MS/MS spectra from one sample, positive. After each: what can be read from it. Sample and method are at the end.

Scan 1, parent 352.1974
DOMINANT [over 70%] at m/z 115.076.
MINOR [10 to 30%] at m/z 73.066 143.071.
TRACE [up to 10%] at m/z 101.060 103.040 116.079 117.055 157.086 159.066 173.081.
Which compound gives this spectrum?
Formula candidates: C15H30NO8+ 0.69. If right, neutral C15H26O8, [M+NH4]+. If C15H30NO8+: fragments: 117.055 C5H9O3+, 115.076 C6H11O2+, 101.060 C5H9O2+, 73.066 C4H9O+. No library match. RT 340 s.

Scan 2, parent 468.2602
DOMINANT [over 70%] at m/z 209.118 [C12H17O3+].
MAJOR [30 to 70%] at m/z 115.076 [C6H11O2+].
MINOR [10 to 30%] at m/z 117.055 [C5H9O3+] 135.081 [C9H11O+] 143.071 210.121 283.155 [C15H23O5+ loss of C9H15NO3].
TRACE [up to 10%] at m/z 73.066 [C4H9O+] 101.060 [C5H9O2+] 173.096 [C12H13O+].
Identity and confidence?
Tentatively CC(C)(c1ccc(OCC(O)CO)cc1)c1ccc(OCC(O)COCC(O)CO)cc1 (C24H34O8, [M+NH4]+). Likely class: Benzene and substituted derivatives. A better scan would help confirm this. RT 340 s.
Ranked candidates for C24H34O8 [M+NH4]+: 0.68 CC(C)(c1ccc(OCC(O)CO)cc1)c1ccc(OCC(O)COCC(O)CO)cc1; 0.32 something else

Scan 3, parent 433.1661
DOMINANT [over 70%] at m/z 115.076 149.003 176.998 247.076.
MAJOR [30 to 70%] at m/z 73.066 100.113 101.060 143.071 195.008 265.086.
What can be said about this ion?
Low-mass fragments fit 100.113 C6H14N+, 73.066 C4H9O+. No confident formula. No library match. RT 339 s.

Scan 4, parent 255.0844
DOMINANT [over 70%] at m/z 115.076 [C6H11O2+ loss of C4H5NaO4] 140.999.
MAJOR [30 to 70%] at m/z 131.034 [C5H7O4+ loss of C5H9NaO2] 140.001 141.016 [C4H6NaO4+ loss of C6H10O2] 155.068 [C6H12NaO3+ loss of C4H4O3] 159.009 255.084 [precursor].
MINOR [10 to 30%] at m/z 73.066 [C4H9O+ loss of C6H7NaO5] 173.045 [C7H9O5+ loss of C3H7NaO].
Identity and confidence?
Tentative composition C10H16NaO6+. This ion alone may not settle the call. RT 327 s.

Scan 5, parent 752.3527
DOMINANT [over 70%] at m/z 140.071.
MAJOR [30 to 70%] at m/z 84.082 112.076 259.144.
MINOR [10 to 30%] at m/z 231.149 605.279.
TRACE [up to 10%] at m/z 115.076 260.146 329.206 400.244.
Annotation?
Low-mass fragments fit 84.082 C5H10N+. Possible markers: 84.082 (lysine or pipecolate immonium). Formula candidates: C41H51N3NaO9+ 0.10. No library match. RT 331 s.

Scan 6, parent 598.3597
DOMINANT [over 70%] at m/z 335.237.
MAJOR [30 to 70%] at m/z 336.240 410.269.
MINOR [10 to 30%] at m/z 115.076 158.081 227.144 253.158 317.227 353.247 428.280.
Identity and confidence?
No confident formula. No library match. RT 339 s.

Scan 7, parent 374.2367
DOMINANT [over 70%] at m/z 134.028 [C4H8NO2S+].
MAJOR [30 to 70%] at m/z 115.076 [C6H11O2+].
MINOR [10 to 30%] at m/z 73.066 [C4H9O+] 100.113 [C6H14N+] 101.060 [C5H9O2+] 117.055 [C5H9O3+] 127.076 [C7H11O2+] 143.071 159.065 [C7H11O4+] 205.196 [C15H25+ loss of C4H11NO4S].
Annotation?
Tentative composition C19H36NO4S+. RT 331 s.

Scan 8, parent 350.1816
DOMINANT [over 70%] at m/z 115.076 [C6H11O2+].
MAJOR [30 to 70%] at m/z 143.071.
MINOR [10 to 30%] at m/z 73.066 [C4H9O+] 101.060 [C5H9O2+] 122.027 129.055 [C6H9O3+].
TRACE [up to 10%] at m/z 113.097 [C7H13O+] 117.055 [C5H9O3+] 185.081 [C9H13O4+ loss of C6H15NO4] 187.097 [C9H15O4+ loss of C6H13NO4].
What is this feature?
Tentative composition C15H28NO8+. RT 330 s.

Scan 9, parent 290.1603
DOMINANT [over 70%] at m/z 101.060 [C5H9O2+ loss of C8H15NO4].
MAJOR [30 to 70%] at m/z 73.066 [C4H9O+] 129.055 [C6H9O3+ loss of C7H15NO3].
MINOR [10 to 30%] at m/z 111.044 [C6H7O2+ loss of C7H17NO4] 115.076 [C6H11O2+ loss of C7H13NO4] 143.071 171.065 [C8H11O4+ loss of C5H13NO2].
TRACE [up to 10%] at m/z 117.055 [C5H9O3+ loss of C8H15NO3] 145.050 [C6H9O4+ loss of C7H15NO2] 185.081 [C9H13O4+ loss of C4H11NO2].
Best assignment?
Likely formula C13H20O6 ([M+NH4]+, ion C13H24NO6+). RT 333 s.

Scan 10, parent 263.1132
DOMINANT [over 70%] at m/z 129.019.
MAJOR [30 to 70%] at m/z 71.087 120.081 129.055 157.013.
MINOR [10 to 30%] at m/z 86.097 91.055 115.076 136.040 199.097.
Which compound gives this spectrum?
Losses from the precursor: CH2O2 + H2O to 199.097. Low-mass fragments fit 120.081 C8H10N+, 86.097 C5H12N+, 71.087 C5H11+. Possible markers: 120.081 (phenylalanine immonium), 86.097 (leucine or isoleucine immonium). No confident formula. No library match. RT 343 s.

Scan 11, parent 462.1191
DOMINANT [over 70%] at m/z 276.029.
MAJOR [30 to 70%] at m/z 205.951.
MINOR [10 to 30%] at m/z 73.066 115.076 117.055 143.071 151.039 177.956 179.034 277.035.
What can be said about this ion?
Low-mass fragments fit 117.055 C5H9O3+, 73.066 C4H9O+. Formula candidates: C17H24N3O10S+ 0.15. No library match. RT 338 s.

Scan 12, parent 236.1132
DOMINANT [over 70%] at m/z 159.065 [C7H11O4+ loss of C2H7NO2].
MAJOR [30 to 70%] at m/z 219.065.
MINOR [10 to 30%] at m/z 73.066 [C4H9O+ loss of C5H9NO5] 105.034 [C7H5O+ loss of C2H13NO5] 105.037 105.071 [C8H9+ loss of CH9NO6] 147.033 177.019 181.122 191.036.
Identity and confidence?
Tentative composition C9H18NO6+. RT 326 s.
Ranked candidates for C9H14O6 [M+NH4]+: 0.30 triacetin, CC(=O)OCC(COC(C)=O)OC(C)=O; 0.70 something else

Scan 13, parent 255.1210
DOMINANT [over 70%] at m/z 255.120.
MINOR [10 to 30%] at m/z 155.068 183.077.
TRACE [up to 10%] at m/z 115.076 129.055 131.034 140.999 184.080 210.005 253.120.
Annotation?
Tentative composition C11H20NaO5+. This ion alone may not settle the call. RT 342 s.

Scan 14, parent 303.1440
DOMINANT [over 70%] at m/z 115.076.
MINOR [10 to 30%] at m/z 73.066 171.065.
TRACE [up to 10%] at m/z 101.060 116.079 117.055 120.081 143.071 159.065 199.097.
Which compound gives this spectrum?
Formula candidates: C14H23O7+ 0.76. If right, neutral C14H22O7, [M+H]+. If C14H23O7+: peaks explained: 199.097 C10H15O4+, 171.065 C8H11O4+, 159.065 C7H11O4+, 117.055 C5H9O3+, 115.076 C6H11O2+, 101.060 C5H9O2+, 73.066 C4H9O+. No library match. RT 327 s.

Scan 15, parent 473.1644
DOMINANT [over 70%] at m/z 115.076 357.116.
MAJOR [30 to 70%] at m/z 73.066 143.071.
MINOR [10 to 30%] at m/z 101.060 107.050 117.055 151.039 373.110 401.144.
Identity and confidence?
Low-mass fragments fit 117.055 C5H9O3+, 107.050 C7H7O+, 73.066 C4H9O+. No confident formula. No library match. RT 325 s.

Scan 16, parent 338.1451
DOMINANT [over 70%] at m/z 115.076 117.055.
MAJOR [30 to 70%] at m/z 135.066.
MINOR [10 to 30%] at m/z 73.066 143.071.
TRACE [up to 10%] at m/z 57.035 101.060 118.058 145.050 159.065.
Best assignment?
Losses from the precursor: C8H13NO5 to 135.066. Formula candidates: C13H24NO9+ 0.62. If C13H24NO9+: fragment formulas: 159.065 C7H11O4+, 145.050 C6H9O4+, 135.066 C5H11O4+, 117.055 C5H9O3+, 115.076 C6H11O2+, 101.060 C5H9O2+, 73.066 C4H9O+, 57.035 C3H5O+. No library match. RT 327 s.

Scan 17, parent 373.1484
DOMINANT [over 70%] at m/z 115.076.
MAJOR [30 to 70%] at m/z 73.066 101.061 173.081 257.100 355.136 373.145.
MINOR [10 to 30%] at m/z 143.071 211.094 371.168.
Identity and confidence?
Low-mass fragments fit 101.061 C5H9O2+, 73.066 C4H9O+. No confident formula. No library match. RT 345 s.

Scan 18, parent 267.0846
DOMINANT [over 70%] at m/z 164.083 [C10H12O2+•].
MAJOR [30 to 70%] at m/z 153.055 [C8H9O3+ loss of C3H7NaO3].
MINOR [10 to 30%] at m/z 73.066 [C4H9O+ loss of C7H7NaO5] 115.076 [C6H11O2+ loss of C5H5NaO4] 121.065 [C8H9O+ loss of C3H7NaO5] 136.062 139.076 [C8H11O2+ loss of C3H5NaO4] 143.071 178.033 267.084 [precursor].
What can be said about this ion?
Tentative composition C11H16NaO6+. This ion alone may not settle the call. RT 336 s.

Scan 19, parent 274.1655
DOMINANT [over 70%] at m/z 115.076 [C6H11O2+ loss of C7H13NO3].
MAJOR [30 to 70%] at m/z 73.066 [C4H9O+] 100.076 [C5H10NO+ loss of C8H14O4] 101.024 [C4H5O3+ loss of C9H19NO2] 101.060 [C5H9O2+ loss of C8H15NO3].
MINOR [10 to 30%] at m/z 85.029 [C4H5O2+ loss of C9H19NO3] 129.055 [C6H9O3+ loss of C7H15NO2] 141.091 [C8H13O2+ loss of C5H11NO3] 143.071 155.070 [C8H11O3+ loss of C5H13NO2].
Annotation?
Tentative composition C13H24NO5+. RT 330 s.

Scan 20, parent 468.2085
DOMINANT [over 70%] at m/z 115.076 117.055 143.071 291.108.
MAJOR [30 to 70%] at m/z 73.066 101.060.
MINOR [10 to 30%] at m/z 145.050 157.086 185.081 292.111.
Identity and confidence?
Low-mass fragments fit 117.055 C5H9O3+, 101.060 C5H9O2+, 73.066 C4H9O+. No confident formula. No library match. RT 326 s.

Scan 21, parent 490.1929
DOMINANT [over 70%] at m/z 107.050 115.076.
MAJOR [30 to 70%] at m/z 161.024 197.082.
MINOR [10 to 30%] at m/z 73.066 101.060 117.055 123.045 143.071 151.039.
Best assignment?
Low-mass fragments fit 117.055 C5H9O3+, 101.060 C5H9O2+, 73.066 C4H9O+. No confident formula. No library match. RT 340 s.

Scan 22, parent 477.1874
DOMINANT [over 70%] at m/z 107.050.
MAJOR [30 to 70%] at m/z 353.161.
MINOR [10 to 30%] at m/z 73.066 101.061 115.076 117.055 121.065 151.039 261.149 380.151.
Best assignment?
Low-mass fragments fit 117.055 C5H9O3+, 101.061 C5H9O2+, 73.066 C4H9O+. Formula candidates: C23H29N2O9+ 0.11. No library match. RT 333 s.

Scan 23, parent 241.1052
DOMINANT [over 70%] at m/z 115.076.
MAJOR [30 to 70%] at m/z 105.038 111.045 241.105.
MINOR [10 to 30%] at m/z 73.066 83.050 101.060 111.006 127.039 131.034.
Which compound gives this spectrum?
Low-mass fragments fit 101.060 C5H9O2+, 83.050 C5H7O+, 73.066 C4H9O+. No confident formula. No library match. RT 332 s.

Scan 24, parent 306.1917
DOMINANT [over 70%] at m/z 143.071.
MAJOR [30 to 70%] at m/z 73.066 [C4H9O+] 101.060 [C5H9O2+] 129.055 [C6H9O3+ loss of C8H19NO3].
MINOR [10 to 30%] at m/z 105.071 [C8H9+] 107.050 [C7H7O+ loss of C7H21NO5] 111.045 [C6H7O2+ loss of C8H21NO4] 115.076 [C6H11O2+ loss of C8H17NO4] 171.065.
TRACE [up to 10%] at m/z 117.055 [C5H9O3+ loss of C9H19NO3].
Identity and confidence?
Likely formula C14H24O6 ([M+NH4]+, ion C14H28NO6+). RT 337 s.

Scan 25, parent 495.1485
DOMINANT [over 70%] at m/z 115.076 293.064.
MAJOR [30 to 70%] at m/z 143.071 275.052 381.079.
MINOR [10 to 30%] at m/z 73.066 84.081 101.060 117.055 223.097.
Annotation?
Low-mass fragments fit 117.055 C5H9O3+, 101.060 C5H9O2+, 84.081 C5H10N+, 73.066 C4H9O+. No confident formula. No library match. RT 342 s.

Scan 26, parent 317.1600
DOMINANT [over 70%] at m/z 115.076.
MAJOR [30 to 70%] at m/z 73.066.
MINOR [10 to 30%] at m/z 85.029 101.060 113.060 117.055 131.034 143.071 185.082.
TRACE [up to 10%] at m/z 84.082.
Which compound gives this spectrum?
Formula candidates: C15H25O7+ 0.65. If right, neutral C15H24O7, [M+H]+. If C15H25O7+: peaks explained: 185.082 C9H13O4+, 131.034 C5H7O4+, 117.055 C5H9O3+, 115.076 C6H11O2+, 113.060 C6H9O2+, 101.060 C5H9O2+, 85.029 C4H5O2+, 73.066 C4H9O+. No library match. RT 345 s.

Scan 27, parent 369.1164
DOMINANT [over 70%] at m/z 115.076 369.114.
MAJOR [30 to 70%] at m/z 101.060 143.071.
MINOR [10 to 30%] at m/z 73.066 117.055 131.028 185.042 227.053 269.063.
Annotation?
Low-mass fragments fit 117.055 C5H9O3+, 101.060 C5H9O2+, 73.066 C4H9O+. Formula candidates: C21H21O4S+ 0.14; C15H22NaO9+ 0.11. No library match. RT 324 s.

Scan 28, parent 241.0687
DOMINANT [over 70%] at m/z 86.061 115.076 [C6H11O2+ loss of C3H3NaO4].
MAJOR [30 to 70%] at m/z 73.066 [C4H9O+ loss of C5H5NaO5] 101.060 [C5H9O2+ loss of C4H5NaO4] 111.045 [C6H7O2+ loss of C3H7NaO4] 143.071 181.047 [C7H10NaO4+ loss of C2H4O2] 241.068 [precursor].
MINOR [10 to 30%] at m/z 131.034 [C5H7O4+ loss of C4H7NaO2] 159.065 [C7H11O4+ loss of C2H3NaO2].
Which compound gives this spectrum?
Likely formula C9H14O6 ([M+Na]+, ion C9H14NaO6+). A better scan would help confirm this. RT 328 s.

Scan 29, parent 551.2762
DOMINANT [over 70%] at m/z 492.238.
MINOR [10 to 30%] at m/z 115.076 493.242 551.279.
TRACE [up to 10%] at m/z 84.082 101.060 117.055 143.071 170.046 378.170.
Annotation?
Low-mass fragments fit 117.055 C5H9O3+, 84.082 C5H10N+. No confident formula. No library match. RT 325 s.

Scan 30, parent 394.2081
DOMINANT [over 70%] at m/z 115.076 [C6H11O2+] 143.071.
MAJOR [30 to 70%] at m/z 73.066 [C4H9O+] 101.060 [C5H9O2+] 149.024 [C8H5O3+].
MINOR [10 to 30%] at m/z 117.055 [C5H9O3+] 129.055 [C6H9O3+] 150.027 159.065 [C7H11O4+] 199.097 [C10H15O4+ loss of C7H17NO5].
What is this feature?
Tentative composition C17H32NO9+. RT 330 s.

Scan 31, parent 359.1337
DOMINANT [over 70%] at m/z 73.066 [C4H9O+] 115.076 [C6H11O2+] 143.071 243.084.
MAJOR [30 to 70%] at m/z 101.060 [C5H9O2+] 107.050 [C7H7O+].
MINOR [10 to 30%] at m/z 91.055 [C7H7+] 135.045 [C8H7O2+] 244.087 357.152.
What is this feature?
Likely formula C16H22O9 ([M+H]+, ion C16H23O9+). RT 341 s.

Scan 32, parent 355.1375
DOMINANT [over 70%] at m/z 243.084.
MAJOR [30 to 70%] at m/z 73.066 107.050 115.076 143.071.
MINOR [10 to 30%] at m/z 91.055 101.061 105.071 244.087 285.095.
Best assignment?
Low-mass fragments fit 105.071 C8H9+, 101.061 C5H9O2+, 91.055 C7H7+, 73.066 C4H9O+. Possible markers: 91.055 (benzyl or tropylium). Formula candidates: C15H24NaO8+ 0.15. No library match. RT 337 s.

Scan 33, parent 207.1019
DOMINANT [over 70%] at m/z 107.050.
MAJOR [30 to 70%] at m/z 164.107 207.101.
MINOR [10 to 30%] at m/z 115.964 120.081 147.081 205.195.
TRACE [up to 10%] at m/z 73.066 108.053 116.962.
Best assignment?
Losses from the precursor: C2H4O2 to 147.081. Low-mass fragments fit 73.066 C4H9O+. No confident formula. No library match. RT 323 s.

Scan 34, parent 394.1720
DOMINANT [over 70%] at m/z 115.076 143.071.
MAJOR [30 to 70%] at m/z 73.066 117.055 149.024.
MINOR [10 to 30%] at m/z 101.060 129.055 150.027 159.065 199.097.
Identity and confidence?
Low-mass fragments fit 117.055 C5H9O3+, 101.060 C5H9O2+, 73.066 C4H9O+. No confident formula. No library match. RT 328 s.

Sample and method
Organism or sample type: Fusarium fujikuroi
Acquired on: Q Exactive
Material: culture extract
Treatment: conditioned medium of R. solanacearum ΔrmyA mutant (no ralsolamycin)
Medium: high-nitrogen ICI medium (60 mM NH4NO3)
Title: Fusarium
Repository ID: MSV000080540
